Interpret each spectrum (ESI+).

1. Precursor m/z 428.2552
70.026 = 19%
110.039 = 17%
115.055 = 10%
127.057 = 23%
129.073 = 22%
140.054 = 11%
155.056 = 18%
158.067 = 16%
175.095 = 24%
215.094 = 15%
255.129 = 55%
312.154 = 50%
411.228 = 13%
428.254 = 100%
Mass differences fit NH3 to 411.228. No confident formula. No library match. Eluted at 21 s.

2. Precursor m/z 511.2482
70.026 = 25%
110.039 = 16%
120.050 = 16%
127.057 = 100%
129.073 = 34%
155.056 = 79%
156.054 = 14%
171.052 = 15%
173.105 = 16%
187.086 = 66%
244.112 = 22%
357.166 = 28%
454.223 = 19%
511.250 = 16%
No confident formula. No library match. Eluted at 26 s.

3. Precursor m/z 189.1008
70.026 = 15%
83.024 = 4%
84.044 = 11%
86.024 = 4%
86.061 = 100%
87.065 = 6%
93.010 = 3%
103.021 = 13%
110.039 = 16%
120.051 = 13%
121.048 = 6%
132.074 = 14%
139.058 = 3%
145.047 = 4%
Small ions: 86.061 C4H8NO+, 84.044 C4H6NO+. No confident formula. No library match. Eluted at 28 s.

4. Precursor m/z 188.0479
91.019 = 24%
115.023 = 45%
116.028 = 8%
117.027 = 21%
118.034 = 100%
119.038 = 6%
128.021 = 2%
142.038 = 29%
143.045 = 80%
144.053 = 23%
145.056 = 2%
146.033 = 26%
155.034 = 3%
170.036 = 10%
Mass differences fit H2O to 170.036. No confident formula. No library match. Eluted at 37 s.

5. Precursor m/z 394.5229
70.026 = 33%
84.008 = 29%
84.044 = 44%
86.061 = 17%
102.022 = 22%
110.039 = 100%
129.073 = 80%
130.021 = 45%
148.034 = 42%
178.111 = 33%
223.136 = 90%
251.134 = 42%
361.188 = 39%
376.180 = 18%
Small ions: 86.061 C4H8NO+, 84.044 C4H6NO+, 84.008 C3H2NO2+. Possible markers: 84.044 (glutamate or glutamine fragment). No confident formula. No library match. Eluted at 60 s.

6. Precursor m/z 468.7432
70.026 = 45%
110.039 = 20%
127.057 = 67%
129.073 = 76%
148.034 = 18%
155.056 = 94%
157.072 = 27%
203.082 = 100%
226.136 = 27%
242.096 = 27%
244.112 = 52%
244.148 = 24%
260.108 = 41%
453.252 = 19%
No confident formula. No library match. Eluted at 65 s.

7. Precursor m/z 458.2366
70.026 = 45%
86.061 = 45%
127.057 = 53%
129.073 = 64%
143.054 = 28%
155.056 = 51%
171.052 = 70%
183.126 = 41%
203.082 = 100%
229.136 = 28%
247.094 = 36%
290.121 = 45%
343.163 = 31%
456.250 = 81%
Small ions: 86.061 C4H8NO+. No confident formula. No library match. Eluted at 71 s.

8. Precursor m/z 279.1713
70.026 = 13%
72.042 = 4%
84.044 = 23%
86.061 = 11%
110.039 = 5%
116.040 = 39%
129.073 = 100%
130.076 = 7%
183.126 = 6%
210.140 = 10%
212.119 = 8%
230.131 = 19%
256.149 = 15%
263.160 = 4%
Small ions: 86.061 C4H8NO+, 84.044 C4H6NO+. Possible markers: 84.044 (glutamate or glutamine fragment). No confident formula. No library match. Eluted at 91 s.

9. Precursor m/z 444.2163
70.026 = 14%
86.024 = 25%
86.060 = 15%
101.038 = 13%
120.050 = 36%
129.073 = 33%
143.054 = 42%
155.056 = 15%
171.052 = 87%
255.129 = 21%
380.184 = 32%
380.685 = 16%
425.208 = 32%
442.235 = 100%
Small ions: 86.060 C4H8NO+, 86.024 C3H4NO2+. No confident formula. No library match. Eluted at 135 s.

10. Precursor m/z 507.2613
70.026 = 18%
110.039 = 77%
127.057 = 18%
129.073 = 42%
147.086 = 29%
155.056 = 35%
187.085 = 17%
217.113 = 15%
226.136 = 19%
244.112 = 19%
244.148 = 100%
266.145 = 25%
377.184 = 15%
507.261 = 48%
No confident formula. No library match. Eluted at 136 s.

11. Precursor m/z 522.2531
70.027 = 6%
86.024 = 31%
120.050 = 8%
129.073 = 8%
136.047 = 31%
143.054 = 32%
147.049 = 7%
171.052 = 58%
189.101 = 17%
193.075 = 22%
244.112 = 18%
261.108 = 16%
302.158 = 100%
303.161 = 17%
Small ions: 86.024 C3H4NO2+. No confident formula. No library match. Eluted at 153 s.

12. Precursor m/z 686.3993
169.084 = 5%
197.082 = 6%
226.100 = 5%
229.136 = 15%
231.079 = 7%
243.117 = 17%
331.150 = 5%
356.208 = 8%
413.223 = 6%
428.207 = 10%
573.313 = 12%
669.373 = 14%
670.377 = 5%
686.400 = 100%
Mass differences fit NH3 to 669.373. No confident formula. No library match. Eluted at 173 s.

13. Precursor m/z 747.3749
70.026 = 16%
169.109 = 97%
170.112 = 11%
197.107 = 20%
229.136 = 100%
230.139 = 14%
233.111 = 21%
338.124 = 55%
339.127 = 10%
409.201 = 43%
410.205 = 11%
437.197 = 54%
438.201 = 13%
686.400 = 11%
Ranked ion formulas (unconfirmed): C35H59N2O13S+ 0.10. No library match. Eluted at 211 s.

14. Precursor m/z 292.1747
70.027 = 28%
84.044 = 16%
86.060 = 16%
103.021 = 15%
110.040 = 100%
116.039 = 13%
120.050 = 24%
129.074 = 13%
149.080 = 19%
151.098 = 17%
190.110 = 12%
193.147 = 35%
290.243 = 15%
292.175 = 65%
Small ions: 86.060 C4H8NO+, 84.044 C4H6NO+. Possible markers: 84.044 (glutamate or glutamine fragment). No confident formula. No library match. Eluted at 248 s.

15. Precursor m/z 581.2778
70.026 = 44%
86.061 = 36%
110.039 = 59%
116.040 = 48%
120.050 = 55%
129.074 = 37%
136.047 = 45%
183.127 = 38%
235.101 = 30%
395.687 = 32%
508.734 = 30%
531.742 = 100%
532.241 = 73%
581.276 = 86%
Small ions: 86.061 C4H8NO+. No confident formula. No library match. Eluted at 251 s.

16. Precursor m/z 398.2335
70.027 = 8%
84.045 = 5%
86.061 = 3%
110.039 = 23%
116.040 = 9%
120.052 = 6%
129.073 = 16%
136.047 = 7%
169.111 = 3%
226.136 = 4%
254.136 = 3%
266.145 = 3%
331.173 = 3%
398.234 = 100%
Ion formula probably C24H32NO4+. This scan alone may not settle the call. Eluted at 269 s.

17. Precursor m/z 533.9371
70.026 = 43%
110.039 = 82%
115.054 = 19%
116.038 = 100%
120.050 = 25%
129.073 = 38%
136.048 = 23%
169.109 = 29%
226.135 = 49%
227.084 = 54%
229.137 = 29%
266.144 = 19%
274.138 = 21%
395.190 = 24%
Small ions: 115.054 C9H7+. No confident formula. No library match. Eluted at 280 s.

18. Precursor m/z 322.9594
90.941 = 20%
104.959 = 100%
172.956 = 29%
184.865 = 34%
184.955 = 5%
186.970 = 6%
Likely inorganic or metal-containing ion. Eluted at 548 s.

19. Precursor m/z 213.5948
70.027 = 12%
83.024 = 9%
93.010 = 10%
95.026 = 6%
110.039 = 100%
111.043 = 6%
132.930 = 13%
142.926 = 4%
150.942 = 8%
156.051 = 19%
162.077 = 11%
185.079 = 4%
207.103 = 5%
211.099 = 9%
No confident formula. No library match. Eluted at 588 s.

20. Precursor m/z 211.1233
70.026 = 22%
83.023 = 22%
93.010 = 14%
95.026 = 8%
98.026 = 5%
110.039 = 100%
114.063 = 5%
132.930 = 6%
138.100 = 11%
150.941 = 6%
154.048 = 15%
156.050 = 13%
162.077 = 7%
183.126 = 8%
No confident formula. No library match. Eluted at 590 s.

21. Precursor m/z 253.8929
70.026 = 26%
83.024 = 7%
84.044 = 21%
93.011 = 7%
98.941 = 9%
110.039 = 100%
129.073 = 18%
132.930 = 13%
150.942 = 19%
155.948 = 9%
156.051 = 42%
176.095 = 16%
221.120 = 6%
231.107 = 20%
No confident formula. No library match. Eluted at 592 s.

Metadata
Species: Paenibacillus
MS platform: impact HD
Run details: time: 48 h; material: bacterial culture extract; medium: BHI; treatment: coffee extract
Study: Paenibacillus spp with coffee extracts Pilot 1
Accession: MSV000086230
